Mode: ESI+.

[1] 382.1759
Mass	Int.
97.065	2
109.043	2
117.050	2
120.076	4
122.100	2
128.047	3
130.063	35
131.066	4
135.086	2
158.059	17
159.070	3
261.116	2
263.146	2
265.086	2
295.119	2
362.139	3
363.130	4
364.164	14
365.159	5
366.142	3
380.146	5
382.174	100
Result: Likely formula C21H23N3O4 ([M+H]+, ion C21H24N3O4+). Estimated probability 0.84. RT = 433 s.
Peak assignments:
97.065 C6H9O+
120.076 C3H10N3O2+
128.047 C9H6N+
130.063 C9H8N+
158.059 C10H8NO+
265.086 C17H13O3+
364.164 C21H22N3O3+ (loss of H2O)
366.142 C20H20N3O4+ (loss of CH4)
382.174 C21H24N3O4+ precursor

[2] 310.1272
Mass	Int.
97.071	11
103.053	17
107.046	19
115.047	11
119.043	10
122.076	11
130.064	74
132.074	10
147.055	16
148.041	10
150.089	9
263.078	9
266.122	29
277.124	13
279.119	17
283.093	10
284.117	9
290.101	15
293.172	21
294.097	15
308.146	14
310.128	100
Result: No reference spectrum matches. No confident formula. Neutral losses: C6H12O6 to 130.064, C8H13NO5 to 107.046. RT = 442 s

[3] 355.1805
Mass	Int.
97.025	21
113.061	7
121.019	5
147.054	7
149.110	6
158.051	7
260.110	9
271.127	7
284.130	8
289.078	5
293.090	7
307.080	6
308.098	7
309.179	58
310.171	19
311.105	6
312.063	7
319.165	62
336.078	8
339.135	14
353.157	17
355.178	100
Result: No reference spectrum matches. No confident formula. RT = 445 s

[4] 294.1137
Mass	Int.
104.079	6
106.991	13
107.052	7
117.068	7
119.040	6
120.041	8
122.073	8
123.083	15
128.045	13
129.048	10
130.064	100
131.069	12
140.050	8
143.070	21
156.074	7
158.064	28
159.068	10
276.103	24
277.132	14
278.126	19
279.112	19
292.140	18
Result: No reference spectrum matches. No confident formula. Neutral losses: H2O to 276.103. RT = 445 s

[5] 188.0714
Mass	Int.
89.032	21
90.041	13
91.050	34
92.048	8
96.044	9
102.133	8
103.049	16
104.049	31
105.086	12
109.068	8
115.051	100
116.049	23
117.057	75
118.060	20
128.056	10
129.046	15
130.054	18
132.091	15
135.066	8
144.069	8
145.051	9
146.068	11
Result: Composition C11H10NO2+; not identified further. Some main peaks are unassigned, so the spectrum may be mixed. RT = 450 s

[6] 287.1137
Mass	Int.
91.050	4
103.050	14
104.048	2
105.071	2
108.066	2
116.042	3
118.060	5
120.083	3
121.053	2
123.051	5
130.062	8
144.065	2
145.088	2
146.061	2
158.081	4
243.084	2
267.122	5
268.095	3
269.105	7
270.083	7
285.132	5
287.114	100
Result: Best ion formula, uncertain: C14H15N4O3+. Estimated probability 0.58. RT = 454 s.
Peak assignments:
91.050 C2H7N2O2+
103.050 C3H7N2O2+
104.048 C7H6N+
105.071 C8H9+
118.060 C3H8N3O2+
144.065 C6H10NO3+
146.061 C9H8NO+
243.084 C12H11N4O2+ (loss of C2H4O)
270.083 C14H12N3O3+ (loss of NH3)
287.114 C14H15N4O3+ precursor

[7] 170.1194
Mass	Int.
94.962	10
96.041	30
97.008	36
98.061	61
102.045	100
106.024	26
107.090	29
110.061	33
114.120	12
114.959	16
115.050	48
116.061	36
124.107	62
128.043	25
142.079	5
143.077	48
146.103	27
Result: Best ion formula, uncertain: C9H16NO2+. This scan alone may not settle the call. Some main peaks are unassigned, so the spectrum may be mixed. RT = 455 s

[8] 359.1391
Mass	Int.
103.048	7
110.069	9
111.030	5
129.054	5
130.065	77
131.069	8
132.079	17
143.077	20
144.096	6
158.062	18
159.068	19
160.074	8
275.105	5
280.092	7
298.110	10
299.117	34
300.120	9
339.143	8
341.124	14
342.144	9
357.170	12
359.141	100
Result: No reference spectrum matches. No confident formula. Neutral losses: H2O to 341.124, C2H4O2 to 299.117. RT = 457 s

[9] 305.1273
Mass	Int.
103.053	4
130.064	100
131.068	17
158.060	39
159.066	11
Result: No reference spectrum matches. Tentative formulas, best first: C11H21N4O4S+ (100% of fragment height). RT = 458 s

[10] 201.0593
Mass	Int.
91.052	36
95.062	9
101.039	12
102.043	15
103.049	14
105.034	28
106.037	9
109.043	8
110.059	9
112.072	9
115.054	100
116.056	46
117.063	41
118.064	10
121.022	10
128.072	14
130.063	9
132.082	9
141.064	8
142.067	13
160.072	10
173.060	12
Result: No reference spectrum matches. No confident formula. Small ions: 128.072 C6H10NO2+. RT = 466 s

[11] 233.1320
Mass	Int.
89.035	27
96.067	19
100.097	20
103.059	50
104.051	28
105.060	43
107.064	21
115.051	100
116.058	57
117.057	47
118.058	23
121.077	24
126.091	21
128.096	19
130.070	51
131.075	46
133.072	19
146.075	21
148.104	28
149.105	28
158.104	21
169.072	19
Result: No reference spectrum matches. No confident formula. RT = 475 s

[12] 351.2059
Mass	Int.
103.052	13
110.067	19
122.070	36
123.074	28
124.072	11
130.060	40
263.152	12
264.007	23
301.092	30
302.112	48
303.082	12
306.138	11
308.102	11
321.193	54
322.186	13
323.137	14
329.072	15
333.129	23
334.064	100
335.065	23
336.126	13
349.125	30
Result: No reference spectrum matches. No confident formula. Neutral losses: CH2O to 321.193. RT = 480 s

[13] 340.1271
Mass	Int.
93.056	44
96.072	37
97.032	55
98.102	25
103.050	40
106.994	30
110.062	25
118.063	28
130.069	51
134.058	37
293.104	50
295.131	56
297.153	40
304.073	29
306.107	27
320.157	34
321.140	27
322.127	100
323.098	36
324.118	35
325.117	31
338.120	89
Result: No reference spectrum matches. No confident formula. Neutral losses: NH3 to 323.098. RT = 486 s

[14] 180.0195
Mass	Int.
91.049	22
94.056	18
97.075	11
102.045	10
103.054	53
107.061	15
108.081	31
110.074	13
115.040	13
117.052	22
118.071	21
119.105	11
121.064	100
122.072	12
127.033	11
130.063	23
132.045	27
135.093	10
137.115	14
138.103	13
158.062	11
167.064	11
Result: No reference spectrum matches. No confident formula. RT = 486 s

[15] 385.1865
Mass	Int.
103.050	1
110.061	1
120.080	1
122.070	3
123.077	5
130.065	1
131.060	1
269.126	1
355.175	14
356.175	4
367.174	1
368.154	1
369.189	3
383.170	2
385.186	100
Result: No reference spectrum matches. Tentative formulas, best first: C20H25N4O4+ (100% of fragment height). The first would be C20H24N4O4 as [M+H]+. If C20H25N4O4+: peaks explained: 368.154 C20H22N3O4+, 367.174 C20H23N4O3+, 355.175 C19H23N4O3+, 131.060 C8H7N2+, 130.065 C9H8N+, 123.077 C3H11N2O3+, 122.070 C6H8N3+, 120.080 C8H10N+, 110.061 C6H8NO+, 103.050 C3H7N2O2+. Neutral losses: CH2O to 355.175. RT = 489 s

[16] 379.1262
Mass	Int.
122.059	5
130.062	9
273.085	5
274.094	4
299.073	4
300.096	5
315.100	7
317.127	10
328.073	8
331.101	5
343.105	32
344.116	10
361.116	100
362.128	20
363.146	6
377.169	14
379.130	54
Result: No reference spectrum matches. Tentative formulas, best first: C18H20FN2O6+ (87% of fragment height); C21H19N2O5+ (77% of fragment height). Neutral losses: H2O to 361.116, 2 H2O to 343.105. RT = 489 s

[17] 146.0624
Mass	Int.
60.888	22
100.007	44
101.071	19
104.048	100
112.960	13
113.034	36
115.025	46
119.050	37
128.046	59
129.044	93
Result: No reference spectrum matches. No confident formula. Neutral losses: HCN to 119.050. RT = 509 s

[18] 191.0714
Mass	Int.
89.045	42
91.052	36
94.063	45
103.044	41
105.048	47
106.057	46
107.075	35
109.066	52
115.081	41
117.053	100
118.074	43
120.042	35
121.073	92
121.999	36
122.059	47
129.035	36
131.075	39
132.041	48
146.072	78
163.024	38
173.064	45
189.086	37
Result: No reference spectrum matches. No confident formula. Small ions: 117.053 C5H9O3+, 109.066 C7H9O+. RT = 510 s

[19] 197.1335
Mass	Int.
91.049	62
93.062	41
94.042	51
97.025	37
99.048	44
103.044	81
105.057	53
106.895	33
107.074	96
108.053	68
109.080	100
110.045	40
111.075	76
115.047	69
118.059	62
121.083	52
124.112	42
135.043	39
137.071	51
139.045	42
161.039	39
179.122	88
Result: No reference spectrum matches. No confident formula. Neutral losses: H2O to 179.122. RT = 513 s

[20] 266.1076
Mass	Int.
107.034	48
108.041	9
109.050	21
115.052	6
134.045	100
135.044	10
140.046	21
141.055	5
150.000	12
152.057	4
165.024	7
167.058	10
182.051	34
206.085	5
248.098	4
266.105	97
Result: Best ion formula, uncertain: C11H16N5OS+. Likely class: Imidazopyrimidines. Estimated probability 0.70. RT = 515 s.
Peak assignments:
107.034 C4H3N4+
109.050 C4H5N4+
134.045 C5H4N5+
150.000 C7H4NOS+
152.057 C5H6N5O+
266.105 C11H16N5OS+ precursor
Ranked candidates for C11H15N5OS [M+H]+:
CSc1nc(NCC=C(C)CO)c2[nH]cnc2n1, p=35%
CSc1nc(NC(O)C=C(C)C)c2[nH]cnc2n1, p=4%
other, p=61%

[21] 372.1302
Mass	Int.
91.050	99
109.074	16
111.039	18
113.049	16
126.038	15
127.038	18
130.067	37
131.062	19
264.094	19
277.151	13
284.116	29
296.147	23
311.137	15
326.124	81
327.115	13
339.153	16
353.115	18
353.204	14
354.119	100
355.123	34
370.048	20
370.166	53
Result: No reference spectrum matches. No confident formula. Neutral losses: H2O to 354.119, CH2O2 to 326.124. RT = 517 s

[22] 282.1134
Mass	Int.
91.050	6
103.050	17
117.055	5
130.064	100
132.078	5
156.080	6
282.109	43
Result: Best ion formula, uncertain: C17H16NO3+. Estimated probability 0.63. RT = 525 s.
Peak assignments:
117.055 C5H9O3+
130.064 C9H8N+
156.080 C11H10N+
282.109 C17H16NO3+ precursor

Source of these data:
Organism: Bacteria (unidentified marine isolate)
Acquired on: micrOTOF-Q II
Study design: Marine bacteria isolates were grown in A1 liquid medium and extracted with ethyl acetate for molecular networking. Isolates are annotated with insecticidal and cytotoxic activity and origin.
Sample: insecticidal activity class: C; medium: A1 liquid medium; extract: ethyl acetate; method: C18 reverse phase, ESI positive, micrOTOF-Q II; material: bacterial culture extract
Title: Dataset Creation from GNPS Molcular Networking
Keywords: Marine, Bacteria
Repository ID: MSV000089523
